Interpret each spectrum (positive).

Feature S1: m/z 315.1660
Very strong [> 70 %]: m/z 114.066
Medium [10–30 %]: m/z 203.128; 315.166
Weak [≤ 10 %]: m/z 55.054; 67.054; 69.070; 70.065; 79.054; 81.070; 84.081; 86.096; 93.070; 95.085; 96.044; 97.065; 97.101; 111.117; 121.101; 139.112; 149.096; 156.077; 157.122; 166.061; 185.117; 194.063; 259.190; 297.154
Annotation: Best ion formula, uncertain: C13H23N4O5+. The call may need more than this one scan. (p = 0.71). tR 3.7 min.
Peak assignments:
69.070 C5H9+
114.066 C4H8N3O+
121.101 C9H13+
139.112 C9H15O+
203.128 C10H19O4+
315.166 C13H23N4O5+ (precursor)

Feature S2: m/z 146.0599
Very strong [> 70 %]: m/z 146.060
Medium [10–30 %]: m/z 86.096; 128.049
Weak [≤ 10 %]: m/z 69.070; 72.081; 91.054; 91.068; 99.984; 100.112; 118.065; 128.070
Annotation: Composition C9H8NO+; not identified further. Class: Indoles and derivatives. (p = 1.00). tR 3.7 min.
Peak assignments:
91.054 C7H7+
118.065 C8H8N+
128.049 C9H6N+
146.060 C9H8NO+ (precursor)

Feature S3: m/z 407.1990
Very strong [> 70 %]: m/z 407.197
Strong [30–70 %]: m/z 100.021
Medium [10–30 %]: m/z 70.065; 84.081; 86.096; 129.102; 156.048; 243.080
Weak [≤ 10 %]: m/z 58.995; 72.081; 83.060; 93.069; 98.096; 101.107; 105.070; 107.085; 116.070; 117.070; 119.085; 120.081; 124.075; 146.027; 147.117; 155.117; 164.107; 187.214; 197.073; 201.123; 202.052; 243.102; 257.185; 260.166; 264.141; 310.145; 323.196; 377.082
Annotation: Formula candidates: C21H31N2O4S+ (93% of fragment height). Top candidate: [M+H]+ of C21H30N2O4S. Under C21H31N2O4S+: assigned ions: 323.196 C17H27N2O4+, 264.141 C15H22NOS+, 257.185 C13H25N2O3+, 243.080 C10H15N2O3S+, 201.123 C9H17N2O3+, 197.073 C9H13N2OS+, 164.107 C10H14NO+, 156.048 C7H10NOS+, 155.117 C8H15N2O+, 147.117 C11H15+, 146.027 C5H8NO2S+, 129.102 C6H13N2O+, 124.075 C7H10NO+, 120.081 C8H10N+, 119.085 C9H11+, 117.070 C9H9+, 116.070 C5H10NO2+, 107.085 C8H11+, 105.070 C8H9+, 101.107 C5H13N2+, 100.021 C4H6NS+, 98.096 C6H12N+, 93.069 C7H9+, 86.096 C5H12N+, 84.081 C5H10N+, 83.060 C4H7N2+, 72.081 C4H10N+, 70.065 C4H8N+, 58.995 C2H3S+. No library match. tR 3.7 min.

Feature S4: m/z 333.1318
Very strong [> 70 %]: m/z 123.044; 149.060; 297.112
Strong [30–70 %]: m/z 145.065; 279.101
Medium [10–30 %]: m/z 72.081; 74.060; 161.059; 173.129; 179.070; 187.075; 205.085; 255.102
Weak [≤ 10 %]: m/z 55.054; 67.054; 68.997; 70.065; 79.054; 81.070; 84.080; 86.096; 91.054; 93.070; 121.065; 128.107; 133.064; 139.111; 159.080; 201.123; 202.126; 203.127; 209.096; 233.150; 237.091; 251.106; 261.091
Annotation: Best ion formula, uncertain: C18H21O6+. This scan alone may not settle the call. (p = 0.59). tR 3.7 min.
Peak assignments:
55.054 C4H7+
68.997 C3HO2+
81.070 C6H9+
91.054 C7H7+
121.065 C8H9O+
123.044 C7H7O2+
145.065 C10H9O+
149.060 C9H9O2+
159.080 C11H11O+
161.059 C10H9O2+
179.070 C10H11O3+
187.075 C12H11O2+
205.085 C12H13O3+
209.096 C15H13O+
237.091 C16H13O2+
251.106 C17H15O2+
255.102 C16H15O3+
279.101 C18H15O3+
297.112 C18H17O4+

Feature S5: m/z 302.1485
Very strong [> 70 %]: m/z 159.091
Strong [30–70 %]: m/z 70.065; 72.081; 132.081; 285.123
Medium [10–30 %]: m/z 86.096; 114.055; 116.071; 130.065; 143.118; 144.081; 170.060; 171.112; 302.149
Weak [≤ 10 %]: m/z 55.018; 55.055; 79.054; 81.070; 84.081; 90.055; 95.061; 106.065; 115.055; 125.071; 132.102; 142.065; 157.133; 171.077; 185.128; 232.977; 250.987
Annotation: [M+H]+ of C16H19N3O3; probably trp-pro, NC(Cc1c[nH]c2ccccc12)C(=O)N1CCCC1C(=O)O or a near isomer. Class: Carboxylic acids and derivatives. (p = 0.80). tR 3.8 min.
Chance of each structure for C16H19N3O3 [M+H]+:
trp-pro, NC(Cc1c[nH]c2ccccc12)C(=O)N1CCCC1C(=O)O: 0.80
something else: 0.20
Peak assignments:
70.065 C4H8N+
72.081 C4H10N+
86.096 C5H12N+
106.065 C7H8N+
114.055 C5H8NO2+
116.071 C5H10NO2+
125.071 C6H9N2O+
130.065 C9H8N+
132.081 C9H10N+
142.065 C10H8N+
143.118 C7H15N2O+
144.081 C10H10N+
159.091 C10H11N2+
170.060 C11H8NO+
171.077 C7H11N2O3+
171.112 C8H15N2O2+
285.123 C16H17N2O3+
302.149 C16H20N3O3+ (precursor)

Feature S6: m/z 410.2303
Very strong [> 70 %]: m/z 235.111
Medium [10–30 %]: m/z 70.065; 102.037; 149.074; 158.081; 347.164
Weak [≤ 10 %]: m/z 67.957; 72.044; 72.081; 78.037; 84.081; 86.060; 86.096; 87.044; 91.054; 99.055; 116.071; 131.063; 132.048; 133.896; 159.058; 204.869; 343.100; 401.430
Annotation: Small ions: 158.081 C7H12NO3+, 116.071 C5H10NO2+, 87.044 C4H7O2+, 86.096 C5H12N+, 84.081 C5H10N+, 72.044 C3H6NO+, 70.065 C4H8N+. No confident formula. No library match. tR 3.8 min.

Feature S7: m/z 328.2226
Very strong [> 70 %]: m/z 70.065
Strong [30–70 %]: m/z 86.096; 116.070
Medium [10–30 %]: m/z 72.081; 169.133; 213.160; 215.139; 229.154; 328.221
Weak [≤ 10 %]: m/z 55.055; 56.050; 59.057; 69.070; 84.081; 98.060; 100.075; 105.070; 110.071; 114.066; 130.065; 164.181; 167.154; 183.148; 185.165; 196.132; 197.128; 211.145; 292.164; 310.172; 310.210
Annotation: [M+H]+ of C16H29N3O4; a weak lead is Leu-Val-Pro, CC(C)CC(N)C(=O)NC(C(=O)N1CCCC1C(=O)O)C(C)C or something close to it. Class: Carboxylic acids and derivatives. (p = 0.52). tR 3.8 min.
Chance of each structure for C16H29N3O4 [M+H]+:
Ile-Val-Pro, CCC(C)C(N)C(=O)NC(C(=O)N1CCCC1C(=O)O)C(C)C: 0.14
Leu-Val-Pro, CC(C)CC(N)C(=O)NC(C(=O)N1CCCC1C(=O)O)C(C)C: 0.06
Val-Ile-Pro, CCC(C)C(NC(=O)C(N)C(C)C)C(=O)N1CCCC1C(=O)O: 0.06
something else: 0.74
Peak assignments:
56.050 C3H6N+
70.065 C4H8N+
72.081 C4H10N+
84.081 C5H10N+
86.096 C5H12N+
100.075 C5H10NO+
114.066 C4H8N3O+
116.070 C5H10NO2+
167.154 C10H19N2+
169.133 C9H17N2O+
196.132 C11H18NO2+
197.128 C10H17N2O2+
213.160 C11H21N2O2+
215.139 C10H19N2O3+
229.154 C11H21N2O3+
328.221 C16H30N3O4+ (precursor)

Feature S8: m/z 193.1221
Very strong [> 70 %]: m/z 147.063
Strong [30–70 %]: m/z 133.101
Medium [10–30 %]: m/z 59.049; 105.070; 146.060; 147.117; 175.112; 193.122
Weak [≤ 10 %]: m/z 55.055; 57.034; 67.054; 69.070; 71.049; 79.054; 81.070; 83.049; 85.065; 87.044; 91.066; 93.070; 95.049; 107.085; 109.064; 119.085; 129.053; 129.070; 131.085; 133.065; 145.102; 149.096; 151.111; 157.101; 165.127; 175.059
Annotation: Composition C12H17O2+; not identified further. (p = 0.98). tR 3.8 min.
Peak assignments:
59.049 C3H7O+
67.054 C5H7+
79.054 C6H7+
81.070 C6H9+
93.070 C7H9+
105.070 C8H9+
107.085 C8H11+
119.085 C9H11+
131.085 C10H11+
133.065 C9H9O+
133.101 C10H13+
147.117 C11H15+
149.096 C10H13O+
175.112 C12H15O+
193.122 C12H17O2+ (precursor)

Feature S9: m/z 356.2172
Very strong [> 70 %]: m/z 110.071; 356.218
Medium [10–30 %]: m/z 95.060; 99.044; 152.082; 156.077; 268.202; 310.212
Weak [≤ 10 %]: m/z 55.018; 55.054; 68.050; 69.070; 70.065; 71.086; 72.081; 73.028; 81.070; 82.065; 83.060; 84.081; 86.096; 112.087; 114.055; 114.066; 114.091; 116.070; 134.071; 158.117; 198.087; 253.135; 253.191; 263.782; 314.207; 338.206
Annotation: Likely N(alpha)-acetyl-N(tele)-(1,4-dihydroxynonan-3-yl)-histidine, CCCCCC(O)C(CCO)n1cnc(CC(NC(C)=O)C(=O)O)c1 (C17H29N3O5, [M+H]+). (p = 0.77). tR 3.8 min.
Chance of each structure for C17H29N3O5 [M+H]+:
N(alpha)-acetyl-N(tele)-(1,4-dihydroxynonan-3-yl)-histidine, CCCCCC(O)C(CCO)n1cnc(CC(NC(C)=O)C(=O)O)c1: 0.77
something else: 0.23
Peak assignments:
70.065 C4H8N+
72.081 C4H10N+
81.070 C6H9+
83.060 C4H7N2+
84.081 C5H10N+
95.060 C5H7N2+
99.044 C5H7O2+
110.071 C5H8N3+ histidine immonium
112.087 C5H10N3+
114.066 C4H8N3O+
152.082 C7H10N3O+
156.077 C6H10N3O2+
198.087 C8H12N3O3+ (*n1cnc(CC(NC(C)=O)C(=O)O)c1)
253.191 C14H25N2O2+
268.202 C14H26N3O2+
310.212 C16H28N3O3+
314.207 C15H28N3O4+
356.218 C17H30N3O5+ (precursor)

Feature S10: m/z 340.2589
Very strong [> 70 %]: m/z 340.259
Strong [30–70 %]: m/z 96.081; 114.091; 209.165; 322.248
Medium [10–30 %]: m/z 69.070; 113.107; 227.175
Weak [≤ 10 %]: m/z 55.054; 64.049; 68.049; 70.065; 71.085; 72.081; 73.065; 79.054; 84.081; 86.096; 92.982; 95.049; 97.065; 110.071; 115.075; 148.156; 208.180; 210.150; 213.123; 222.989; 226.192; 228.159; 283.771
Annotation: Likely O=C1CCCCCNC(=O)CCCCCNC(=O)CCCCCN1 (C18H33N3O3, [M+H]+). (p = 0.75). tR 3.8 min.
Chance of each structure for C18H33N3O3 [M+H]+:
O=C1CCCCCNC(=O)CCCCCNC(=O)CCCCCN1: 0.75
something else: 0.25
Peak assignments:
69.070 C5H9+
70.065 C4H8N+
79.054 C6H7+
96.081 C6H10N+
97.065 C6H9O+
113.107 C6H13N2+
114.091 C6H12NO+
209.165 C12H21N2O+
226.192 C12H24N3O+
227.175 C12H23N2O2+
322.248 C18H32N3O2+
340.259 C18H34N3O3+ (precursor)

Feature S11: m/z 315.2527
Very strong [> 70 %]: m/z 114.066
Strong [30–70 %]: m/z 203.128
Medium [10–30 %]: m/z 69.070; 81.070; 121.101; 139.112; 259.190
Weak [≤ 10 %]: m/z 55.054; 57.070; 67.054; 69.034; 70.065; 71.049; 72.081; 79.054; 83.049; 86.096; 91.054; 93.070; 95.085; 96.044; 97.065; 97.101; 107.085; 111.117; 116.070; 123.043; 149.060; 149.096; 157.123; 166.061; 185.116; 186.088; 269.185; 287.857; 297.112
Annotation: Likely Dibutyl sebacate, CCCCOC(=O)CCCCCCCCC(=O)OCCCC (C18H34O4, [M+H]+). Class: Fatty Acyls. (p = 0.80). tR 3.8 min.
Chance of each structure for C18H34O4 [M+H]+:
Dibutyl sebacate, CCCCOC(=O)CCCCCCCCC(=O)OCCCC: 0.80
1-O-butyl 10-O-(2-methylpropyl) decanedioate, CCCCOC(=O)CCCCCCCCC(=O)OCC(C)C: 0.04
something else: 0.16
Peak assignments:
55.054 C4H7+
67.054 C5H7+
69.070 C5H9+
79.054 C6H7+
81.070 C6H9+
93.070 C7H9+
95.085 C7H11+
97.101 C7H13+
121.101 C9H13+
139.112 C9H15O+
203.128 C10H19O4+
259.190 C14H27O4+ (*OC(=O)CCCCCCCCC(=O)OCCCC)

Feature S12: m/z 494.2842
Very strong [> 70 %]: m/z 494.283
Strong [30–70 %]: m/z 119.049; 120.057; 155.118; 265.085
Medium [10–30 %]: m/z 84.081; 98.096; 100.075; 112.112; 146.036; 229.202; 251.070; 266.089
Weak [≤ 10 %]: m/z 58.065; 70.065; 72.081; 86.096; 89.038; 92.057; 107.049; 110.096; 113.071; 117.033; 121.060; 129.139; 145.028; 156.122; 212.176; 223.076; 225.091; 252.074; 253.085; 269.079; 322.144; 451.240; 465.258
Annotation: Likely formula C28H36N4O4 ([M+H]+, ion C28H37N4O4+). The selected precursor is its M+1 isotope peak. (p = 0.86). tR 3.8 min.

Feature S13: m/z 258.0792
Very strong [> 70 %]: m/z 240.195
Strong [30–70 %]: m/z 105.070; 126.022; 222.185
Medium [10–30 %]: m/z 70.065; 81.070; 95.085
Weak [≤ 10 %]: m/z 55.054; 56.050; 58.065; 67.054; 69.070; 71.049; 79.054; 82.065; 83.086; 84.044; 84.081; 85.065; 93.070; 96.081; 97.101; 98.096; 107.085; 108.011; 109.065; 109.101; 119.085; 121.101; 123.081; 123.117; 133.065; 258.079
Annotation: Best ion formula, uncertain: C11H16NO4S+. Another ion of the same compound would help confirm this. (p = 0.89). tR 3.8 min.
Peak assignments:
55.054 C4H7+
58.065 C3H8N+
67.054 C5H7+
69.070 C5H9+
70.065 C4H8N+
79.054 C6H7+
81.070 C6H9+
95.085 C7H11+
105.070 C8H9+
126.022 C2H8NO3S+
258.079 C11H16NO4S+ (precursor)

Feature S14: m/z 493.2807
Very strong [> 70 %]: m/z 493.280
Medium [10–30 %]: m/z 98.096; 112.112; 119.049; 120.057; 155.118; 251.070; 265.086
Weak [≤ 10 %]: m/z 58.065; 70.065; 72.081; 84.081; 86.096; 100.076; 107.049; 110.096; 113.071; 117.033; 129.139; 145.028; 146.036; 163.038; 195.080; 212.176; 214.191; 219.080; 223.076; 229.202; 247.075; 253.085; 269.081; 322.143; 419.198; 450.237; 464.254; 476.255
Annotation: [M+H]+ of C28H36N4O4; a weak lead is O=C1C2c3cc(ccc3OC2c2ccc(O)cc2)C2CC(O)=NCCCN1CCCCNCCCN2 or something close to it. (p = 0.51). tR 3.8 min.
Chance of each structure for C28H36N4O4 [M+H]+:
O=C1C2c3cc(ccc3OC2c2ccc(O)cc2)C2CC(O)=NCCCN1CCCCNCCCN2: 0.35
O=C1CC2NCCCNCCCCN(CCCN1)C(=O)C=Cc1ccc(O)c(c1)Oc1ccc2cc1: 0.12
O=C1CC2NCCCNCCCCN(CCCN1)C(=O)C1c3c(cccc32)OC1c1ccc(O)cc1: 0.11
O=C1CC2NCCCCNCCCN(CCCN1)C(=O)C1c3cc2ccc3OC1c1ccc(O)cc1: 0.06
something else: 0.36
Peak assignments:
58.065 C3H8N+
70.065 C4H8N+
72.081 C4H10N+
84.081 C5H10N+
86.096 C5H12N+
98.096 C6H12N+
100.076 C5H10NO+
107.049 C7H7O+
110.096 C7H12N+
112.112 C7H14N+
113.071 C5H9N2O+
117.033 C8H5O+
119.049 C8H7O+
120.057 C8H8O+•
129.139 C7H17N2+
145.028 C9H5O2+
146.036 C9H6O2+•
155.118 C8H15N2O+
163.038 C9H7O3+
195.080 C14H11O+
212.176 C11H22N3O+
214.191 C11H24N3O+
219.080 C16H11O+
223.076 C15H11O2+
229.202 C11H25N4O+
247.075 C17H11O2+
251.070 C16H11O3+
253.085 C16H13O3+
265.086 C17H13O3+
322.143 C20H20NO3+
450.237 C26H32N3O4+
464.254 C27H34N3O4+
476.255 C28H34N3O4+
493.280 C28H37N4O4+ (precursor)

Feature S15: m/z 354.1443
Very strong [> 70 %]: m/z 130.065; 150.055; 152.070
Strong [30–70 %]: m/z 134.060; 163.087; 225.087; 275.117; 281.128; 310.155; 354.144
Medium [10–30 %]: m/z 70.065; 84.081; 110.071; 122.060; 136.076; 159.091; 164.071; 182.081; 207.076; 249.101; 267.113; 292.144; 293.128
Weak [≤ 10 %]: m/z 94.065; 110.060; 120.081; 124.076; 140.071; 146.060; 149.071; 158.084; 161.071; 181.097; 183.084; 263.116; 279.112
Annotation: Likely formula C19H19N3O4 ([M+H]+, ion C19H20N3O4+). (p = 0.88). tR 3.8 min.
Chance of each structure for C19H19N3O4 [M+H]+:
Cc1ncc(CO)c(C2NC(C(=O)O)Cc3c2[nH]c2ccccc32)c1O: 0.46
Cc1ncc(CO)c(C=NC(Cc2c[nH]c3ccccc23)C(=O)O)c1O: 0.09
O=C(O)C1=CC(=CC=NC(Cc2c[nH]c3ccccc23)C(=O)O)CCN1: 0.03
something else: 0.42
Peak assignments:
70.065 C4H8N+
84.081 C5H10N+
94.065 C6H8N+
110.060 C6H8NO+
110.071 C5H8N3+
120.081 C8H10N+
122.060 C7H8NO+
124.076 C7H10NO+
130.065 C9H8N+
134.060 C8H8NO+
136.076 C8H10NO+
140.071 C7H10NO2+
146.060 C9H8NO+
149.071 C8H9N2O+
150.055 C8H8NO2+
152.070 C8H10NO2+
159.091 C10H11N2+
161.071 C9H9N2O+
163.087 C9H11N2O+
164.071 C9H10NO2+
181.097 C9H13N2O2+
182.081 C9H12NO3+
207.076 C10H11N2O3+
225.087 C10H13N2O4+
249.101 C16H13N2O+
267.113 C16H15N2O2+
275.117 C18H15N2O+
279.112 C17H15N2O2+
281.128 C17H17N2O2+
292.144 C18H18N3O+
293.128 C18H17N2O2+
310.155 C18H20N3O2+
354.144 C19H20N3O4+ (precursor)

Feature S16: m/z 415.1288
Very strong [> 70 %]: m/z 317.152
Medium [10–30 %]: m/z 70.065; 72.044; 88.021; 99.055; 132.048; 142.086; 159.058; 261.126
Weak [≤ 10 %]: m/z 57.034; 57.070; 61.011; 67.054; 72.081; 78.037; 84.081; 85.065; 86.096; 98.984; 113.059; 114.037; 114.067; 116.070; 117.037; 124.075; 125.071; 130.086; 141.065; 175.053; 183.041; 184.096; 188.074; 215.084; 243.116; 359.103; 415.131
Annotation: Likely CCC(=O)SCCNC(=O)CCNC(=O)C(O)C(C)(C)COP(=O)(O)O (C14H27N2O8PS, [M+H]+). Class: Carboxylic acids and derivatives. (p = 0.77). tR 3.8 min.
Chance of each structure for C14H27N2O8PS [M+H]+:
CCC(=O)SCCNC(=O)CCNC(=O)C(O)C(C)(C)COP(=O)(O)O: 0.77
something else: 0.23
Peak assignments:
57.034 C3H5O+
70.065 C4H8N+
72.044 C3H6NO+
84.081 C5H10N+
85.065 C5H9O+
86.096 C5H12N+
88.021 C3H6NS+
99.055 C4H7N2O+
113.059 C6H9O2+
114.037 C5H8NS+
117.037 C5H9OS+ (*CCSC(=O)CC)
124.075 C7H10NO+
132.048 C5H10NOS+ (*NCCSC(=O)CC)
142.086 C7H12NO2+
159.058 C6H11N2OS+
184.096 C9H14NO3+
215.084 C9H15N2O2S+
261.126 C11H21N2O3S+
317.152 C14H25N2O4S+ (*CC(C)(C)C(O)C(=O)NCCC(=O)NCCSC(=O)CC)
415.131 C14H28N2O8PS+ (precursor)

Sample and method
Source: Mus musculus
Instrument: Q Exactive
Study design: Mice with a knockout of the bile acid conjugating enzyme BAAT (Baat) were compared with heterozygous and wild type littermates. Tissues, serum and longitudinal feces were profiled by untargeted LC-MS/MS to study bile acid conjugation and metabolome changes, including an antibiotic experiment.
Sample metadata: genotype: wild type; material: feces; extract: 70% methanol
Study: BAAT knockout mouse metabolome
Tags: Mouse, bile acid, BAAT
Repository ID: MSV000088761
